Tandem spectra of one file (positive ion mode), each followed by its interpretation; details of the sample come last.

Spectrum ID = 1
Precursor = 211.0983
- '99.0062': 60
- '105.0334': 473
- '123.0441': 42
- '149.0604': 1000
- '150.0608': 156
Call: Tentatively 2-(2-Hydroxyethoxy)ethyl benzoate, O=C(OCCOCCO)c1ccccc1 (C11H14O4, [M+H]+). A better scan would help confirm this. Retention time: 91 s.
Structure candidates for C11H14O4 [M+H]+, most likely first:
- 2-(2-Hydroxyethoxy)ethyl benzoate, O=C(OCCOCCO)c1ccccc1 (51%)
- 2-(1-hydroxyethoxy)ethyl benzoate, CC(O)OCCOC(=O)c1ccccc1 (3%)
- something else (46%)
Annotated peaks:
- 105.0334: C7H5O+
- 123.0441: C7H7O2+ (C4H8O2 lost)
- 149.0604: C9H9O2+ (C2H6O2 lost)

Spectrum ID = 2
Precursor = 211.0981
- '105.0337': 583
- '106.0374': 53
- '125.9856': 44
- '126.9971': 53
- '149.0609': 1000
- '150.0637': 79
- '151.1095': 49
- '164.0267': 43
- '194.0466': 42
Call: [M+H]+ of C11H14O4, probably 2-(2-Hydroxyethoxy)ethyl benzoate, O=C(OCCOCCO)c1ccccc1. Class: Benzene and substituted derivatives. A better scan would help confirm this. Retention time: 92 s.
Structure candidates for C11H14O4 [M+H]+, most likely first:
- 2-(2-Hydroxyethoxy)ethyl benzoate, O=C(OCCOCCO)c1ccccc1 (77%)
- something else (23%)
Annotated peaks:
- 105.0337: C7H5O+ benzoyl
- 149.0609: C9H9O2+ (*CCOC(=O)c1ccccc1)

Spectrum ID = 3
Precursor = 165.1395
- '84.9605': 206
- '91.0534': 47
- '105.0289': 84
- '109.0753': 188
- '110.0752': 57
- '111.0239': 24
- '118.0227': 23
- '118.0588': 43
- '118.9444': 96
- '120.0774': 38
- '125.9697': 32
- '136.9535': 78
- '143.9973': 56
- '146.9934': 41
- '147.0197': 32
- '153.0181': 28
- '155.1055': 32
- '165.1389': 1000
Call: Tentative composition C10H17N2+. This spectrum alone may not be enough to confirm it. Retention time: 99 s.

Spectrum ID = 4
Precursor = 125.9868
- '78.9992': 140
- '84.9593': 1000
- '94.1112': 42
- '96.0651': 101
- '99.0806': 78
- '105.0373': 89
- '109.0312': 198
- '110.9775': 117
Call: Likely inorganic or metal-containing ion. Retention time: 91 s.

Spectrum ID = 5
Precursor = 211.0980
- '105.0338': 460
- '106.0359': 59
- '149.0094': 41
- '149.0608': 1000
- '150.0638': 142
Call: [M+H]+ of C11H14O4, probably 2-(2-Hydroxyethoxy)ethyl benzoate, O=C(OCCOCCO)c1ccccc1. Class: Benzene and substituted derivatives. A better scan would help confirm this. Retention time: 94 s.
Structure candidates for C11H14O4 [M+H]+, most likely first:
- 2-(2-Hydroxyethoxy)ethyl benzoate, O=C(OCCOCCO)c1ccccc1 (77%)
- something else (23%)
Annotated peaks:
- 105.0338: C7H5O+ benzoyl
- 149.0608: C9H9O2+ (*CCOC(=O)c1ccccc1)

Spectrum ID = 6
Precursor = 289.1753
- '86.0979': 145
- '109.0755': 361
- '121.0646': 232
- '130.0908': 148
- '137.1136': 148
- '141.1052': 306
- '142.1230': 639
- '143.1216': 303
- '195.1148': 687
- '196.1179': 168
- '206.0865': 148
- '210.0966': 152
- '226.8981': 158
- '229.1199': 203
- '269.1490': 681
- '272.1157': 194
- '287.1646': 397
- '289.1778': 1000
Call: Tentative composition C13H25N2O5+. A better scan would help confirm this. Retention time: 98 s.

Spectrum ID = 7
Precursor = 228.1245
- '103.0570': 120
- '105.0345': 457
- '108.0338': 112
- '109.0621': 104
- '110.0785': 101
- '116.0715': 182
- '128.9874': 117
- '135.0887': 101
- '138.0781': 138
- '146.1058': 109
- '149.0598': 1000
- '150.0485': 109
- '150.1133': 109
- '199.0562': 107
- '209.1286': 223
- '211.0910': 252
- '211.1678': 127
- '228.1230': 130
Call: Tentative composition C11H18NO4+. Retention time: 98 s.

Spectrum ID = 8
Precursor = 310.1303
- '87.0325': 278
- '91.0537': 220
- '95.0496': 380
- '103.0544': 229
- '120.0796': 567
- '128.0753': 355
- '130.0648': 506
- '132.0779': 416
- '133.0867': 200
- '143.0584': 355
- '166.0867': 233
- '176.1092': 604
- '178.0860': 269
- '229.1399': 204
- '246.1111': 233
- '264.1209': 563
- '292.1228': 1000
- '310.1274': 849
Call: Tentative composition C15H20NO6+. Retention time: 94 s.

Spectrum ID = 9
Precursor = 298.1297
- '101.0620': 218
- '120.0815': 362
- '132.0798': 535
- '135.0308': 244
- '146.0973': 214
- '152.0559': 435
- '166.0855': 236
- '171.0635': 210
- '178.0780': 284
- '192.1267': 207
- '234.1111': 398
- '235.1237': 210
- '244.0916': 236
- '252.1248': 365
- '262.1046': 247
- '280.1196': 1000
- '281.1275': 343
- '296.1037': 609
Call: Tentative composition C14H20NO6+. Retention time: 92 s.

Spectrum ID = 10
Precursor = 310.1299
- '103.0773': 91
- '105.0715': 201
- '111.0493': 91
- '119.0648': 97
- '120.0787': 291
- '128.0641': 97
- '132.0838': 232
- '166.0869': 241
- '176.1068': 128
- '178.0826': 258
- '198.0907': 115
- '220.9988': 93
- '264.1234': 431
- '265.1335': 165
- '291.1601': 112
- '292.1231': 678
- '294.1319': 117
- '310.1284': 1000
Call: Tentative composition C15H20NO6+. Retention time: 95 s.

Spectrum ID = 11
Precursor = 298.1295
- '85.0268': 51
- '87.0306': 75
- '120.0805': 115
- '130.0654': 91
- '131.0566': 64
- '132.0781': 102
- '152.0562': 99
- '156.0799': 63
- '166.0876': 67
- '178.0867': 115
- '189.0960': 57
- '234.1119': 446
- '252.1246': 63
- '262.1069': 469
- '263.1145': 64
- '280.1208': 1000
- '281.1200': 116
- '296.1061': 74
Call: The ion is C14H20NO6+. A better scan would help confirm this. Retention time: 100 s.
Annotated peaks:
- 120.0805: C8H10N+
- 130.0654: C9H8N+
- 152.0562: C4H10NO5+
- 166.0876: C9H12NO2+
- 178.0867: C10H12NO2+
- 234.1119: C13H16NO3+ (CH2O2 + H2O lost)
- 252.1246: C13H18NO4+ (CH2O2 lost)
- 262.1069: C14H16NO4+ (2 H2O lost)

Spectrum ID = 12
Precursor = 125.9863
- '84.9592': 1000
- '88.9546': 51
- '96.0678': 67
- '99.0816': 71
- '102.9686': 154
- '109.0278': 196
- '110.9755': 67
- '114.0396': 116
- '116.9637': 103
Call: Likely inorganic or metal-containing ion. Retention time: 95 s.

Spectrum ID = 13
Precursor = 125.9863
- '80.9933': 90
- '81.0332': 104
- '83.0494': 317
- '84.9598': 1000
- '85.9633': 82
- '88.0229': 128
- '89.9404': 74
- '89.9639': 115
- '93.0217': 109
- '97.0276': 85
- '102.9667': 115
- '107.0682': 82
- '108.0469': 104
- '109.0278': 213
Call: Likely inorganic or metal-containing ion. A better scan would help confirm this. Retention time: 96 s.

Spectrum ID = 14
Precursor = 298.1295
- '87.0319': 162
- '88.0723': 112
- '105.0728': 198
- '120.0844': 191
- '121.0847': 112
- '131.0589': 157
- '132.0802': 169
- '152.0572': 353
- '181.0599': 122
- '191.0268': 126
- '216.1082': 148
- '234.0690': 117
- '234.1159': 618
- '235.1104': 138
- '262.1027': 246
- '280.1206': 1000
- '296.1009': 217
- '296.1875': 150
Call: The ion is C14H20NO6+. A better scan would help confirm this. Some main peaks are unassigned, so the spectrum may be mixed. Retention time: 94 s.

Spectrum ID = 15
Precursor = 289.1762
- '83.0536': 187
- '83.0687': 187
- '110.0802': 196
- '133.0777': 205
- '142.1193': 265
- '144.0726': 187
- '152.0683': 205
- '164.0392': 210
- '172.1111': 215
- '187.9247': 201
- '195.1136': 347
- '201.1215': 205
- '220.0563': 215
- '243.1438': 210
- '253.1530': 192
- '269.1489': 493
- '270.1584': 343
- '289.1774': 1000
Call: Tentative composition C13H25N2O5+. A better scan would help confirm this. Retention time: 100 s.

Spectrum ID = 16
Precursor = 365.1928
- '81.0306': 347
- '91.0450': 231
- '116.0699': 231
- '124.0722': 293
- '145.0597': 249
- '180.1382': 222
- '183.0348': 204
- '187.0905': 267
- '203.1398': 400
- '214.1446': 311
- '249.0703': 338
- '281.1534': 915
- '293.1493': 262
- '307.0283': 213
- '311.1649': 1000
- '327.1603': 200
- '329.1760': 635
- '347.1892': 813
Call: Losses from the precursor: C6H10O5 to 203.1398. No formula scored well. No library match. Retention time: 99 s.

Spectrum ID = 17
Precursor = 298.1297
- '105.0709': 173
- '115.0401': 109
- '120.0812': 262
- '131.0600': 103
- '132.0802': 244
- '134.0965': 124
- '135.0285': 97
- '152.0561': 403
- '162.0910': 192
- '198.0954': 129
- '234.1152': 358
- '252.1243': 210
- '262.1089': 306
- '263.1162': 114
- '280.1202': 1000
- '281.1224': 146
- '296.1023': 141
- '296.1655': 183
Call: Likely formula C14H19NO6 ([M+H]+, ion C14H20NO6+). Class: Carboxylic acids and derivatives. Retention time: 95 s.
Structure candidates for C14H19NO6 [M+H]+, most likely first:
- O=C(O)C(Cc1ccccc1)NCC1(O)OCC(O)C1O (22%)
- O=C(O)C(Cc1ccccc1)NCC(=O)C(O)C(O)CO (10%)
- something else (68%)
Annotated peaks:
- 105.0709: C8H9+
- 115.0401: C5H7O3+
- 120.0812: C8H10N+
- 132.0802: C9H10N+
- 134.0965: C9H12N+
- 135.0285: C4H7O5+
- 152.0561: C4H10NO5+
- 162.0910: C10H12NO+
- 252.1243: C13H18NO4+ (CH2O2 lost)
- 262.1089: C14H16NO4+ (2 H2O lost)
- 263.1162: C14H17NO4+•

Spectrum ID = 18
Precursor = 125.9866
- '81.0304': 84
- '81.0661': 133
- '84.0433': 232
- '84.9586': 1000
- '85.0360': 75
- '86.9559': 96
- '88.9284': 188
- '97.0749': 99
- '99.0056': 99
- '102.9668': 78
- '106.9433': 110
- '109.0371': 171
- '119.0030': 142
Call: Likely inorganic or metal-containing ion. A better scan would help confirm this. Retention time: 90 s.

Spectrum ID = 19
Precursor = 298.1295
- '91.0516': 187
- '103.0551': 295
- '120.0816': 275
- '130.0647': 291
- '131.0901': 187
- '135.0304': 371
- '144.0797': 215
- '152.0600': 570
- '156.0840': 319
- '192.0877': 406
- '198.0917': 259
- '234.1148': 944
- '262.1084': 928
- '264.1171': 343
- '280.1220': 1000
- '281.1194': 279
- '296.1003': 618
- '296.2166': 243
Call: Tentative composition C14H20NO6+. Retention time: 91 s.

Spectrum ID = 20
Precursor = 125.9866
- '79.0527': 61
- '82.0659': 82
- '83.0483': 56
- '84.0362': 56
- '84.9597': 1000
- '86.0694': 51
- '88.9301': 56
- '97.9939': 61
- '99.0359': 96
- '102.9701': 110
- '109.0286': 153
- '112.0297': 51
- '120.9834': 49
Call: Likely inorganic or metal-containing ion. Retention time: 94 s.

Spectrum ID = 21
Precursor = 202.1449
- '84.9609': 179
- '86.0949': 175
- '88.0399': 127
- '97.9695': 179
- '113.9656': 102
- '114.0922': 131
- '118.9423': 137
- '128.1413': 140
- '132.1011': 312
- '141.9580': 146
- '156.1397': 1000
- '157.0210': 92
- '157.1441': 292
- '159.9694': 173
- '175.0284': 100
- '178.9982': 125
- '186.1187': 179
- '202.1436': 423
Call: The ion is C10H20NO3+. Retention time: 94 s.

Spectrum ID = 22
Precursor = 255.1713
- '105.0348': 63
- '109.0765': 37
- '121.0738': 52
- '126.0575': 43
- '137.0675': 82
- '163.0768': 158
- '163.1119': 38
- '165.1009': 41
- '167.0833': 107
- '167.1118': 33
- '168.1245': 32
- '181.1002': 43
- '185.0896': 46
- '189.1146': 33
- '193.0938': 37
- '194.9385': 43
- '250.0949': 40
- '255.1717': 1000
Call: Small ions: 109.0765 C6H9N2+. No formula scored well. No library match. Retention time: 99 s.

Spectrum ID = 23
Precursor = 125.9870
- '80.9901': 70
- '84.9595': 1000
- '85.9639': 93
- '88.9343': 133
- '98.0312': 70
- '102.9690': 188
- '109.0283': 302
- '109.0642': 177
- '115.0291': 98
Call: Likely inorganic or metal-containing ion. Retention time: 96 s.

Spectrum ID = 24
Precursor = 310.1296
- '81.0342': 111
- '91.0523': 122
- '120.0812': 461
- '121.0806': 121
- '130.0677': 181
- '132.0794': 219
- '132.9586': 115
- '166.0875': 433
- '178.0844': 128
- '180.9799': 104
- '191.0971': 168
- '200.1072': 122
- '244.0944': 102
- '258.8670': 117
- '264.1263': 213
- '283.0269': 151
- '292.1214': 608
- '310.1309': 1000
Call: Tentative composition C15H20NO6+. Retention time: 96 s.

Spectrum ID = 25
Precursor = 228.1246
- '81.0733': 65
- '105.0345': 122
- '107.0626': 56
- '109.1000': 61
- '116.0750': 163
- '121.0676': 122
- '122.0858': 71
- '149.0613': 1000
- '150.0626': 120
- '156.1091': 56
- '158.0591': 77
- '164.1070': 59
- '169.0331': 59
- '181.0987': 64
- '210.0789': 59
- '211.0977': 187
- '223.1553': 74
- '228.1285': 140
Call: The ion is C11H18NO4+. A better scan would help confirm this. Some main peaks are unassigned, so the spectrum may be mixed. Retention time: 97 s.

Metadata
Sample origin: Homo sapiens
MS platform: maXis
Study design: Fecal metabolomics of infants, comparing those who responded to rotavirus vaccine with those who did not. Stool extracts were profiled by untargeted LC-MS/MS alongside blanks and pooled QC samples.
Preparation in this study: Stool extracted with 90% ethanol, diluted 2x, injected in 50% methanol; C18 reversed-phase UHPLC, Bruker maXis Impact QTOF, positive mode LC-MS/MS.
This injection: material: stool; treatment: antibiotic use: <1 month; extract: 90% ethanol; clinical group: rotavirus vaccine responder; cesarean delivery: No
Project: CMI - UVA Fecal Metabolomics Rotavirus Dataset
Keywords: CMI, GNPS, Fecal, Metabolomics
MassIVE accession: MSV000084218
